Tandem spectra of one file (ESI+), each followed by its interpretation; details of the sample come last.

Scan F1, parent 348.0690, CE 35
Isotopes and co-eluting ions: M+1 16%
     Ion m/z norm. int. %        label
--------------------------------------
      68.050            3
      97.029            6    C5H5O2+
     136.062          100    C5H6N5+
     147.082            3
     153.927            2
Identity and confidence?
Ion C10H15N5O7P+, likely [M+H]+ of C10H14N5O7P; structure open. Estimated probability 0.77. RT = 9.5 min.
Possible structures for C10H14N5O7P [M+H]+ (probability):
- 0.44 adenosine 5'-monophosphate, Nc1ncnc2c1ncn2C1OC(COP(=O)(O)O)C(O)C1O
- 0.14 2'-Adenylic acid, Nc1ncnc2c1ncn2C1OC(CO)C(O)C1OP(=O)(O)O
- 0.04 N=c1ncn(C2OC(COP(=O)(O)O)C(O)C2O)c2nc[nH]c12
- 0.04 Alpha-adenosine monophosphate, Nc1ncnc2ncn(C3OC(COP(=O)(O)O)C(O)C3O)c12
- 0.03 3'-AMP, Nc1ncnc2c1ncn2C1OC(CO)C(OP(=O)(O)O)C1O
- 0.31 something else

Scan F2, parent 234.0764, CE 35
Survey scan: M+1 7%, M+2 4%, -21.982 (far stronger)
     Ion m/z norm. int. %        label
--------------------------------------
      57.936            3
      87.959            3
     112.073           18 C4H11NNaO+
     144.993          100 C3H6NaO3S+
     155.071            5
     163.004            5 C3H8NaO4S+
     173.081            5
     217.108            7
     234.075           30 C7H17NNaO4S+ precursor
What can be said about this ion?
[M+Na]+ of C7H17NO4S; best candidate, uncertain: C[N+](C)(CCO)CCCS(=O)(=O)[O-]. Class: Organic sulfonic acids and derivatives. Estimated probability 0.59. RT = 10.3 min.
Possible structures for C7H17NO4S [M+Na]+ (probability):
- 0.59 C[N+](C)(CCO)CCCS(=O)(=O)[O-]
- 0.41 something else

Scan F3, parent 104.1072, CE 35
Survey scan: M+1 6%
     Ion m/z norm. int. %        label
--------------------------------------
      58.066            1 C3H8N+ dimethyliminium
      60.081            9 C3H10N+ protonated trimethylamine
      86.060            2
     104.107          100 C5H14NO+ precursor
Best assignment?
Likely Choline, C[N+](C)(C)CCO (C5H14NO, [M]+). Class: Organonitrogen compounds. Estimated probability 0.89. RT = 10.2 min.
Possible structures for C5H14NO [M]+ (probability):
- 0.89 Choline, C[N+](C)(C)CCO
- 0.11 something else

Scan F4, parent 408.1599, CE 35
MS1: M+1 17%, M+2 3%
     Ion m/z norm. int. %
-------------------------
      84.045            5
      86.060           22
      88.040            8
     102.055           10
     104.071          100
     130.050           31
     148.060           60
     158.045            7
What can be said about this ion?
By mass alone: 130.050 C5H8NO3+, 104.071 C4H10NO2+, 102.055 C4H8NO2+, 88.040 C3H6NO2+, 86.060 C4H8NO+, 84.045 C4H6NO+. Formula: undetermined. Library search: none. RT = 9.9 min

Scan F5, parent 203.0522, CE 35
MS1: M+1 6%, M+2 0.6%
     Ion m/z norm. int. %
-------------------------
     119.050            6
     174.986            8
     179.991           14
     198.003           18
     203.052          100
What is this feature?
Ion formula probably C6H12NaO6+. Another ion of the same compound would help confirm this. RT = 9.4 min

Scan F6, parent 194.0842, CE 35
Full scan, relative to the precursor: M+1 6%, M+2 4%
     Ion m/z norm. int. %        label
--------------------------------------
      58.066            2
      59.050            2
      71.074            3
      72.081           59    C4H10N+
      87.045            4    C4H7O2+
     105.001            1
     123.011           27   C3H7O3S+
     135.044            7
     136.176            1
     141.021            6
     147.080           20
     174.914            1
     176.962            2
     194.084          100 C7H16NO3S+ precursor
What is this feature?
Ion formula probably C7H16NO3S+. Estimated probability 0.77. RT = 10.0 min

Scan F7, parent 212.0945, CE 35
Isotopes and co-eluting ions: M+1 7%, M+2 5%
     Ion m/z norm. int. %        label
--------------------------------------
      58.066            1     C3H8N+
      72.081            2    C4H10N+
      90.092            7   C4H12NO+
     123.011            5   C3H7O3S+
     168.069            4 C5H14NO3S+
     212.095          100 C7H18NO4S+ precursor
Annotation?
The ion is C7H18NO4S+. Class: Organic sulfonic acids and derivatives. Estimated probability 1.00. RT = 10.1 min.
Possible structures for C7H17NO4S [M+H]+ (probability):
- 0.30 C[N+](C)(CCO)CCCS(=O)(=O)[O-]
- 0.70 something else

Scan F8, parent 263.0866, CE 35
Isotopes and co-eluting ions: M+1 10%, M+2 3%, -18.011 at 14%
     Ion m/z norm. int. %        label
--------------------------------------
      74.024            4
      84.045           67    C4H6NO+
      88.040           14   C3H6NO2+
     102.055           30   C4H8NO2+
     116.034           15   C4H6NO3+
     130.050            2
     134.004            2
     134.045          100   C4H8NO4+
     136.039            3
     139.050            4  C6H7N2O2+
     155.082            4 C7H11N2O2+
     164.921            7
     181.060           23  C8H9N2O3+
     182.046            6   C8H8NO4+
     199.072            8 C8H11N2O4+
     202.977            4
     203.979            6
     227.065           11 C9H11N2O5+
     245.077           16 C9H13N2O6+
What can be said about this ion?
[M+H]+ of C9H14N2O7; probably NC(CCC(=O)O)C(=O)NC(CC(=O)O)C(=O)O or a near isomer. Class: Carboxylic acids and derivatives. Estimated probability 0.70. RT = 10.3 min.
Possible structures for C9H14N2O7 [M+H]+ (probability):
- 0.70 NC(CCC(=O)O)C(=O)NC(CC(=O)O)C(=O)O
- 0.07 Glutamylaspartate, NC(CCC(=O)NC(CC(=O)O)C(=O)O)C(=O)O
- 0.23 something else

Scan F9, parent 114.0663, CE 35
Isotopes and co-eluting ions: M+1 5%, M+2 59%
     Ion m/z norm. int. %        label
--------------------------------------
      64.966            3
      70.992            4
      72.045            6    C3H6NO+
      86.072            7    C3H8N3+
     114.066          100 C4H8N3O+ precursor
What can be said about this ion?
Ion formula probably C4H8N3O+. Estimated probability 0.70. RT = 10.0 min.
Possible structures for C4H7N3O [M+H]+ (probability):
- 0.27 Creatinine, Cn1cc(O)nc1N
- 0.73 something else

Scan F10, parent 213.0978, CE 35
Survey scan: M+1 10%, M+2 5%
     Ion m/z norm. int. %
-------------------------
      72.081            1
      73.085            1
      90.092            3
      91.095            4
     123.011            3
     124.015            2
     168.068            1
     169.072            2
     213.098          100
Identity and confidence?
The ion is C7H18NO4S+. What was isolated is the M+1 isotope of that ion. RT = 10.4 min

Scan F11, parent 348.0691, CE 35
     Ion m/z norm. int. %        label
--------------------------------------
      55.134            6
      60.509            5
     105.961            7
     117.015            7
     136.061          100    C5H6N5+
     142.696            7
Best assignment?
Ion C10H15N5O7P+, likely [M+H]+ of C10H14N5O7P; structure open. Estimated probability 0.76. RT = 10.2 min.
Possible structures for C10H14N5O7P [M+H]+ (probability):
- 0.30 2'-Adenylic acid, Nc1ncnc2c1ncn2C1OC(CO)C(O)C1OP(=O)(O)O
- 0.04 3'-AMP, Nc1ncnc2c1ncn2C1OC(CO)C(OP(=O)(O)O)C1O
- 0.04 adenosine 5'-monophosphate, Nc1ncnc2c1ncn2C1OC(COP(=O)(O)O)C(O)C1O
- 0.62 something else

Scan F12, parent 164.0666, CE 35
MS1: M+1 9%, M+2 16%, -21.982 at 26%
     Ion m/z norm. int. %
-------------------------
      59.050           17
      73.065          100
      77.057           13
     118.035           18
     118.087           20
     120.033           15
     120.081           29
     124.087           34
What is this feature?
Formula: undetermined. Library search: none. RT = 9.6 min

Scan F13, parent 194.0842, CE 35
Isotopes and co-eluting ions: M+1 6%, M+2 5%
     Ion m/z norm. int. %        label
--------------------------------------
      59.050            1
      71.074            4
      72.081           59    C4H10N+
      87.044            3    C4H7O2+
      90.046            2
     123.011           30   C3H7O3S+
     135.044            5
     141.021            5
     147.031            1
     147.080           23
     148.022            3
     148.034            4
     148.112            2
     176.962           10
     194.084          100 C7H16NO3S+ precursor
Which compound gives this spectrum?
Ion formula probably C7H16NO3S+. Estimated probability 0.77. RT = 9.2 min

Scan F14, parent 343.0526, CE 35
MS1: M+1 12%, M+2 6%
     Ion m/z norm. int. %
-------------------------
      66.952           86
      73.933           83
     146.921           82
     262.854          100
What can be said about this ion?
Likely inorganic or metal-containing ion. Estimated probability 0.65. RT = 10.0 min

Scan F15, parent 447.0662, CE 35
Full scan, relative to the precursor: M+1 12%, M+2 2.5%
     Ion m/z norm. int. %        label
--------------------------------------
      97.029            5    C5H5O2+
     112.051          100   C4H6N3O+
Annotation?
[M+H]+ of C11H20N4O11P2; probably Cdp-ethanolamine, NCCOP(=O)(O)OP(=O)(O)OCC1OC(n2ccc(N)nc2=O)C(O)C1O or a near isomer. Class: Pyrimidine nucleotides. Estimated probability 0.83. RT = 9.2 min.
Possible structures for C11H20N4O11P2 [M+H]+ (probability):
- 0.50 Cdp-ethanolamine, NCCOP(=O)(O)OP(=O)(O)OCC1OC(n2ccc(N)nc2=O)C(O)C1O
- 0.04 NCCOP(=O)(OCC1OC(n2ccc(N)nc2=O)C(O)C1O)OP(=O)(O)O
- 0.46 something else

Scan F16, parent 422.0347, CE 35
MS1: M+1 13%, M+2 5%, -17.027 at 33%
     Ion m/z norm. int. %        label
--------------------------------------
      97.029          100    C5H5O2+
      97.054            2
     113.035            4  C4H5N2O2+
     176.995            2
     227.066            3
Best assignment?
Likely Uridine 5'-diphosphate, O=c1ccn(C2OC(COP(=O)(O)OP(=O)(O)O)C(O)C2O)c(=O)[nH]1 (C9H14N2O12P2, [M+NH4]+). Class: Pyrimidine nucleotides. Estimated probability 0.88. RT = 9.6 min.
Possible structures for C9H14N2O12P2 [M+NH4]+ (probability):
- 0.88 Uridine 5'-diphosphate, O=c1ccn(C2OC(COP(=O)(O)OP(=O)(O)O)C(O)C2O)c(=O)[nH]1
- 0.12 something else

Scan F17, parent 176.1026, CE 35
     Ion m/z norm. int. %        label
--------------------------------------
      70.066           24     C4H8N+
      88.040           43   C3H6NO2+
     112.076           11
     113.071           61   C5H9N2O+
     114.056           11
     116.071           14  C5H10NO2+
     134.045           39
     158.081           29
     159.077          100 C6H11N2O3+
Identity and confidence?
Likely Citrulline, NC(=O)NCCCC(N)C(=O)O (C6H13N3O3, [M+H]+). Class: Carboxylic acids and derivatives. Estimated probability 0.90. The spectrum may be mixed. RT = 9.3 min.
Possible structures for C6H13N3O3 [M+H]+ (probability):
- 0.90 Citrulline, NC(=O)NCCCC(N)C(=O)O
- 0.10 something else

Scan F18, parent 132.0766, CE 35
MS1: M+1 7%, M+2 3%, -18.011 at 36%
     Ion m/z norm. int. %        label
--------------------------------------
      86.052            5
      86.060           17
      86.097           12
      87.056            2
      90.032            2
      90.055          100   C3H8NO2+
     111.006            2
     114.066            3
     115.050            4
     132.077           88 C4H10N3O2+ precursor
Annotation?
[M+H]+ of C4H9N3O2; best candidate, uncertain: Creatine, CN(CC(=O)O)C(=N)N. Class: Carboxylic acids and derivatives. Estimated probability 0.68. RT = 9.5 min.
Possible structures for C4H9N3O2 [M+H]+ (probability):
- 0.68 Creatine, CN(CC(=O)O)C(=N)N
- 0.32 something else

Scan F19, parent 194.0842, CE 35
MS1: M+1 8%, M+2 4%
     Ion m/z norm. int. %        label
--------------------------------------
      59.050            2
      71.074            4
      72.081           57    C4H10N+
      87.044            4    C4H7O2+
     117.052            1
     123.011           30   C3H7O3S+
     135.044            6
     141.022            6
     147.030            1
     147.080           14
     148.022            2
     148.033            3
     148.112            2
     176.961            3
     194.084          100 C7H16NO3S+ precursor
What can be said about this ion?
Ion formula probably C7H16NO3S+. Estimated probability 0.77. RT = 9.7 min

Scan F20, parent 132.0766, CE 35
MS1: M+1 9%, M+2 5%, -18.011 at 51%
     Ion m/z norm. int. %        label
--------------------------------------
      86.052            6
      86.061           16
      86.097           27
      90.055           95   C3H8NO2+
      92.863            4
     114.056            6
     115.095           16
     132.077          100 C4H10N3O2+ precursor
Annotation?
[M+H]+ of C4H9N3O2; best candidate, uncertain: Creatine, CN(CC(=O)O)C(=N)N. Class: Carboxylic acids and derivatives. Estimated probability 0.66. RT = 10.1 min.
Possible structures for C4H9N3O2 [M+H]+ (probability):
- 0.66 Creatine, CN(CC(=O)O)C(=N)N
- 0.34 something else

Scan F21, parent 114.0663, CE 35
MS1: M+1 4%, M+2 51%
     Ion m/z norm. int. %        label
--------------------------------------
      58.031            4
      86.072            8    C3H8N3+
     114.066          100 C4H8N3O+ precursor
Which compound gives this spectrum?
[M+H]+ of C4H7N3O; best candidate, uncertain: Creatinine, CN1CC(=O)NC1=N. A better scan would help confirm this. Estimated probability 0.58. RT = 9.5 min.
Possible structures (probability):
- 0.58 Creatinine, CN1CC(=O)NC1=N as [M+H]+
- 0.06 Creatine, CN(CC(=O)O)C(=N)N as [M+H-H2O]+
- 0.36 something else

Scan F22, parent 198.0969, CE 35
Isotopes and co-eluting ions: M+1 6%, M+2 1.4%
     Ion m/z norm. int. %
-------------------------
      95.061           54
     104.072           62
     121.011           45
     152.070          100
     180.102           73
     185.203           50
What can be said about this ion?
Ion formula probably C6H16NO6+. A better scan would help confirm this. Much of the strong signal is not assigned to this ion. RT = 9.4 min

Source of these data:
Species: Mus musculus
Instrument: Thermo Q Exactive Orbitrap
Preparation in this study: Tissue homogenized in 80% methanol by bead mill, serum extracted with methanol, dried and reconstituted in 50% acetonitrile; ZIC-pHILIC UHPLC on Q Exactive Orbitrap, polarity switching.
Sample metadata: treatment: 13C-glucose infusion of dam for 3 hours; time: embryonic day 15; health: normal pregnancy (euglycemic); material: fetal brain; genotype: wild type dam
Study: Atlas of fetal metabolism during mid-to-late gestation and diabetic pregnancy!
